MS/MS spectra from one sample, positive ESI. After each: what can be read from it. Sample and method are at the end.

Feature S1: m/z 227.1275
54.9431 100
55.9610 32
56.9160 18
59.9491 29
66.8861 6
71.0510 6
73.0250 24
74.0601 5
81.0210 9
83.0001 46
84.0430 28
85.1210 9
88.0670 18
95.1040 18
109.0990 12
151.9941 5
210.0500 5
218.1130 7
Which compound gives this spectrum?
Composition C12H19O4+; not identified further. This scan alone may not settle the call. Much of the strong signal is not assigned to this ion. Retention time: 0.3 min.

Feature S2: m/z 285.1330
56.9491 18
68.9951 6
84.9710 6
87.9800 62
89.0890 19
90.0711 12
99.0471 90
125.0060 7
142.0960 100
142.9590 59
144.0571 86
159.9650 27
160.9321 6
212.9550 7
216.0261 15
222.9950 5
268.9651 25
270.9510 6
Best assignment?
Ion formula probably C14H21O6+. Another ion of the same compound would help confirm this. Much of the strong signal is not assigned to this ion. Retention time: 0.3 min.

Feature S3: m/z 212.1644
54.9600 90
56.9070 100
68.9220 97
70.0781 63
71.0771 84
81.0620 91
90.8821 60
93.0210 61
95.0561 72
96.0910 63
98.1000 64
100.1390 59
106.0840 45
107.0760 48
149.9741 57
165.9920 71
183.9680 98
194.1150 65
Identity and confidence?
Ion formula probably C12H22NO2+. Much of the strong signal is not assigned to this ion. Retention time: 0.2 min.

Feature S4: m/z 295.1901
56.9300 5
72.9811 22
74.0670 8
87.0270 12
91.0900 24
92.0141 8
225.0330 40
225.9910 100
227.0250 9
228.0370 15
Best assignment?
Likely siloxane background ion. This scan alone may not settle the call. Retention time: 0.2 min.

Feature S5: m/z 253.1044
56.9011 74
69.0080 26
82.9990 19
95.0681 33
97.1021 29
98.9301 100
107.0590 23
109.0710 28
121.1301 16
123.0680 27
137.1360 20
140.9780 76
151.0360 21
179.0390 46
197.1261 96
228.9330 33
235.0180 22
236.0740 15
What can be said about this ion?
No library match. No confident formula. Retention time: 0.2 min.

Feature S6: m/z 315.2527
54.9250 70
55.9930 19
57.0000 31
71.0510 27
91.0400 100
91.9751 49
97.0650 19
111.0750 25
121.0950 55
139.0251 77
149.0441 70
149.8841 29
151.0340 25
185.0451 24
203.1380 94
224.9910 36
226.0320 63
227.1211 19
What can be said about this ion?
Ion formula probably C18H35O4+. Much of the strong signal is not assigned to this ion. Retention time: 0.3 min.

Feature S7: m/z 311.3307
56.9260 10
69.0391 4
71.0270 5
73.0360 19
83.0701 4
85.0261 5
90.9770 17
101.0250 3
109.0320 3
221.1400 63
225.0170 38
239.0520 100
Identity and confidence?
Likely siloxane background ion. This scan alone may not settle the call. Retention time: 0.3 min.

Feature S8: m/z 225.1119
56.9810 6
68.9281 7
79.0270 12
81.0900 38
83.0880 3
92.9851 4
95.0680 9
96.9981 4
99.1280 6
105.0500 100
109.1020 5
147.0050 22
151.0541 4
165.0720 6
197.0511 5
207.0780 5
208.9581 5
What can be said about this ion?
Composition C12H17O4+; not identified further. This scan alone may not settle the call. Retention time: 0.2 min.

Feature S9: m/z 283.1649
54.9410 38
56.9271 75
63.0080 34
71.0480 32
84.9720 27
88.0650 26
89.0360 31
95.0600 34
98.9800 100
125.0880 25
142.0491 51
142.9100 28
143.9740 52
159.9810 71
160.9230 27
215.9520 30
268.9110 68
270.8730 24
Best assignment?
Ion formula probably C14H23N2O4+. This scan alone may not settle the call. Much of the strong signal is not assigned to this ion. Retention time: 0.2 min.

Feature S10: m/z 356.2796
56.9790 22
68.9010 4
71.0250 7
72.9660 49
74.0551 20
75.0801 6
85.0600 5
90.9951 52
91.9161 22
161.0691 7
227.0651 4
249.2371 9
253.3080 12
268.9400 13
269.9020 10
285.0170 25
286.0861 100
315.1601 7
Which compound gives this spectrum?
Ion formula probably C20H38NO4+. Much of the strong signal is not assigned to this ion. Retention time: 0.2 min.

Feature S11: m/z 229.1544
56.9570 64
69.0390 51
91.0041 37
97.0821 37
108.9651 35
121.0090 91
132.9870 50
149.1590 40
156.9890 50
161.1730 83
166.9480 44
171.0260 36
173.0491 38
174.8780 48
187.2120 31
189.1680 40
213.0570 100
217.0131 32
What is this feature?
Ion formula probably C11H21N2O3+. This scan alone may not settle the call. Much of the strong signal is not assigned to this ion. Retention time: 0.3 min.

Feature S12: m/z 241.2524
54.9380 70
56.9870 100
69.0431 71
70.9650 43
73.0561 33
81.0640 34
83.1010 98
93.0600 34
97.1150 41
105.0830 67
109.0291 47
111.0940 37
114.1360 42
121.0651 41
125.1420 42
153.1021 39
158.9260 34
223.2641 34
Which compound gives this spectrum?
Ion formula probably C16H33O+. Much of the strong signal is not assigned to this ion. Retention time: 0.3 min.

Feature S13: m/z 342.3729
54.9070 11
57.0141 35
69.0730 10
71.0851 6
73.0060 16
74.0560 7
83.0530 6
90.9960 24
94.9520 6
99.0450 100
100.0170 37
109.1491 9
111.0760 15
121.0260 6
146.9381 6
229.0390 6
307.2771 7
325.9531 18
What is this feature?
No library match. No confident formula. Retention time: 0.3 min.

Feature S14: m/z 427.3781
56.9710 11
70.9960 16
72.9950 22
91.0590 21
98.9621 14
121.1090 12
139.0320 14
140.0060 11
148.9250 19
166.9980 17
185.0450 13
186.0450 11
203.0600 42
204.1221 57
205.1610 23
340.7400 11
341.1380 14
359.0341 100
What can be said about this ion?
Composition C26H51O4+; not identified further. This scan alone may not settle the call. Much of the strong signal is not assigned to this ion. Retention time: 0.3 min.

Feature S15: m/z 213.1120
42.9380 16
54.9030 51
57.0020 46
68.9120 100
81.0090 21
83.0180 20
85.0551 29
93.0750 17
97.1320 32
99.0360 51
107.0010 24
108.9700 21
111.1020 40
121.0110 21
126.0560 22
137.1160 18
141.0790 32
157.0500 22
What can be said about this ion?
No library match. No confident formula. Losses from the precursor: C4H8 to 157.0500. Retention time: 0.3 min.

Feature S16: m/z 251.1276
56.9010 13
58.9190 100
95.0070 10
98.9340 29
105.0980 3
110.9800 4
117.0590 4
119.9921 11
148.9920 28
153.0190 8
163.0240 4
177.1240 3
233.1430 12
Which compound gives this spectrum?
Composition C14H19O4+; not identified further. This scan alone may not settle the call. Much of the strong signal is not assigned to this ion. Retention time: 0.3 min.

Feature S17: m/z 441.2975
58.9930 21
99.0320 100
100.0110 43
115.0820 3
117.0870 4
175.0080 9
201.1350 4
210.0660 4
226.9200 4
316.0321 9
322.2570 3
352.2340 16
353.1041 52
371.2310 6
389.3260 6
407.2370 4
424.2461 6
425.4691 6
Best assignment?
Ion formula probably C26H42NaO4+. Another ion of the same compound would help confirm this. Much of the strong signal is not assigned to this ion. Retention time: 0.2 min.

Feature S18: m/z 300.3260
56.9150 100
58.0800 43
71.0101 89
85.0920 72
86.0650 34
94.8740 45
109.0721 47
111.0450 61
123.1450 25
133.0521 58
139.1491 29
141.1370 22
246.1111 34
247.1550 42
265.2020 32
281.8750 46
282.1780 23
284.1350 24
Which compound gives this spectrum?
Ion formula probably C19H42NO+. This scan alone may not settle the call. Much of the strong signal is not assigned to this ion. Retention time: 0.3 min.

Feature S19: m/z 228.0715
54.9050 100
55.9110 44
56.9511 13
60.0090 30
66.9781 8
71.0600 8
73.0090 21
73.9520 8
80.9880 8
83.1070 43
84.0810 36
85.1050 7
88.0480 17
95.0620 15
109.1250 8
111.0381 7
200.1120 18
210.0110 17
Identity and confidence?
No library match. No confident formula. Retention time: 0.2 min.

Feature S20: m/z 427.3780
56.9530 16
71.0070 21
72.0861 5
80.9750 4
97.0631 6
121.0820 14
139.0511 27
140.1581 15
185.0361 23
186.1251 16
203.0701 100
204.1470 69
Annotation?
Ion formula probably C26H51O4+. Much of the strong signal is not assigned to this ion. Retention time: 0.2 min.

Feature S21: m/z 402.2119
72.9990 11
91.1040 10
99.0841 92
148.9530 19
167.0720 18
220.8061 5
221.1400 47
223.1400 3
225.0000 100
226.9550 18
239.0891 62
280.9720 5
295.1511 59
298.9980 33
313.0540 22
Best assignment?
Likely siloxane background ion. This scan alone may not settle the call. Retention time: 0.2 min.

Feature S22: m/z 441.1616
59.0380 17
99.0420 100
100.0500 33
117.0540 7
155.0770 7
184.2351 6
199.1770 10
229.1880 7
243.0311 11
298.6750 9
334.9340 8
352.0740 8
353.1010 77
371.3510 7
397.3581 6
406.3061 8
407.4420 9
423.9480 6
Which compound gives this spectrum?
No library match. No confident formula. Retention time: 0.3 min.

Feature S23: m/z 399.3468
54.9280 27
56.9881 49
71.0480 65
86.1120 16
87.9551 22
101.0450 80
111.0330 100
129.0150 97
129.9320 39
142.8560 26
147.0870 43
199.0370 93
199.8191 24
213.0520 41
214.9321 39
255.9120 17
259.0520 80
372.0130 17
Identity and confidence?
Composition C24H47O4+; not identified further. This scan alone may not settle the call. Much of the strong signal is not assigned to this ion. Retention time: 0.3 min.

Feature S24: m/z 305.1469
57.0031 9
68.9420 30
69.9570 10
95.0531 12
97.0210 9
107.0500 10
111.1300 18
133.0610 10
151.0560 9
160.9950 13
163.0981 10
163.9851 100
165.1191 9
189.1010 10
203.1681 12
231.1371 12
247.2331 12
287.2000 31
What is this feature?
Ion formula probably C14H22N2NaO4+. Another ion of the same compound would help confirm this. Retention time: 0.3 min.

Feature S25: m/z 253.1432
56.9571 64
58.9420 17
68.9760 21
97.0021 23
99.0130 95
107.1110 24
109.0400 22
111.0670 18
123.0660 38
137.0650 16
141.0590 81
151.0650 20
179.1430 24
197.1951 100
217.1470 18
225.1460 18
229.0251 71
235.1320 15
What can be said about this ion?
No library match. No confident formula. Losses from the precursor: H2O to 235.1320, C2H2O3 to 179.1430. Retention time: 0.3 min.

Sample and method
Organism: Homo sapiens
Acquired on: Orbitrap Eclipse
Study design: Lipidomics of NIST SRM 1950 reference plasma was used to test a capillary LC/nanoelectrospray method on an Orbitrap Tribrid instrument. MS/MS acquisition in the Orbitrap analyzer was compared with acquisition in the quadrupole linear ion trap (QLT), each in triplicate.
Method: MS/MS in quadrupole linear ion trap
Material: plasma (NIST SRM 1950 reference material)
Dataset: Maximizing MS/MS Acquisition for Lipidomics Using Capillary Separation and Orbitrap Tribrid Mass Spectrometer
Tags: lipidomics, nanoLC, tribrid instrument
